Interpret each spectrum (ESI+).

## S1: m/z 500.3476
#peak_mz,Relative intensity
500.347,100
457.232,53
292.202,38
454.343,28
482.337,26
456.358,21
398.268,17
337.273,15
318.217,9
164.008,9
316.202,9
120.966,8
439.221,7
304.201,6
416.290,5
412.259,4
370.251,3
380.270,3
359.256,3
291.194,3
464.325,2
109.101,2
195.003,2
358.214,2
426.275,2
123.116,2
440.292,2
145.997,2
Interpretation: Tentative composition C29H46N3O4+. (p = 0.57). Retention 18.3 min.

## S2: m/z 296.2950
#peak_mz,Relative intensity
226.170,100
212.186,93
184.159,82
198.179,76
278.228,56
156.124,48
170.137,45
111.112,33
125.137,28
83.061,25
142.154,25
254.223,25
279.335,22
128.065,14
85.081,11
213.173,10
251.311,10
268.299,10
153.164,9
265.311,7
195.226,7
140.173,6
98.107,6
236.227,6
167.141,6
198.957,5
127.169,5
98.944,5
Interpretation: The ion is C19H38NO+. This scan alone may not settle the call. Some main peaks are unassigned, so the spectrum may be mixed. Retention 18.2 min.

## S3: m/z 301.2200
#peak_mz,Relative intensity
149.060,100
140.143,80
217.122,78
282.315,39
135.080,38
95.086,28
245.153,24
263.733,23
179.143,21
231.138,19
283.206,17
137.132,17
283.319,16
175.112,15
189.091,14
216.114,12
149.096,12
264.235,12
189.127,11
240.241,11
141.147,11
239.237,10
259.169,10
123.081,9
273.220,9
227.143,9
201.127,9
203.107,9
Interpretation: Low-mass fragments fit 137.132 C10H17+, 95.086 C7H11+. Retention 18.2 min.

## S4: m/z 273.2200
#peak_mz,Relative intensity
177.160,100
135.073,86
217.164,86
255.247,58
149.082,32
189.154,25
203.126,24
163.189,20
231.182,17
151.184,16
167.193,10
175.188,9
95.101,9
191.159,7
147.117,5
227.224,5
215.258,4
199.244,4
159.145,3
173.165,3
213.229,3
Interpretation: The ion is C19H29O+. This scan alone may not settle the call. Some main peaks are unassigned, so the spectrum may be mixed. Retention 18.5 min.

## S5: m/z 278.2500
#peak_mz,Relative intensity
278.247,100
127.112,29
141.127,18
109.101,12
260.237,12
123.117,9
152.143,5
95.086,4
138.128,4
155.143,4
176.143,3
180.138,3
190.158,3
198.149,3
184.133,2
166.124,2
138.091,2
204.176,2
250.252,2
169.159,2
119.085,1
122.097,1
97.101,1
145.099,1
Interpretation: Fragment formulas: 141.127 C9H17O+, 127.112 C8H15O+, 109.101 C8H13+. Tentative composition C18H32NO+. (p = 0.79). Retention 18.2 min.

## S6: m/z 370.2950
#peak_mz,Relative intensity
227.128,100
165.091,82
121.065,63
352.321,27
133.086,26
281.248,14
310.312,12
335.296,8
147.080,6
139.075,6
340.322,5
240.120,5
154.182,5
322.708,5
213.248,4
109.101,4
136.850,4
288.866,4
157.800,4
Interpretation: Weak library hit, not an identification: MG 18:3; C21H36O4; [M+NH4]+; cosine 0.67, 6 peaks. Candidate ion formulas, none certain: C21H40NO4+ (65% of fragment height). Retention 18.7 min.

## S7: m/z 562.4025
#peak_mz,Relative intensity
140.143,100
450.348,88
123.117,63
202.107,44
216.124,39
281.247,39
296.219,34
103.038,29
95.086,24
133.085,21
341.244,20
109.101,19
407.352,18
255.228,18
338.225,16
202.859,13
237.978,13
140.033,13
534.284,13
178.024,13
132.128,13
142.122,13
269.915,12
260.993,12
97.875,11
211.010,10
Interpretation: Low-mass fragments fit 140.143 C9H18N+, 123.117 C9H15+, 109.101 C8H13+, 103.038 C4H7O3+, 95.086 C7H11+. Retention 18.8 min.

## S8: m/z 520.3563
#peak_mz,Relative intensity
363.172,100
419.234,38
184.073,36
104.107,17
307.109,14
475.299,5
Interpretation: Peaks explained: 475.299 C28H44O4P+, 419.234 C24H36O4P+, 363.172 C20H28O4P+, 307.109 C16H20O4P+, 184.073 C5H15NO4P+. Tentative composition C30H51NO4P+. (p = 0.75). Retention 18.8 min.

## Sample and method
Source: Homo sapiens
Acquired on: LTQ Orbitrap Velos
Method: lipidomics LC-MS/MS positive mode, HSS T3 column, LTQ Orbitrap Velos
Material: primary human airway epithelial cells
Treatment: mock infection
Time: 36 h
Data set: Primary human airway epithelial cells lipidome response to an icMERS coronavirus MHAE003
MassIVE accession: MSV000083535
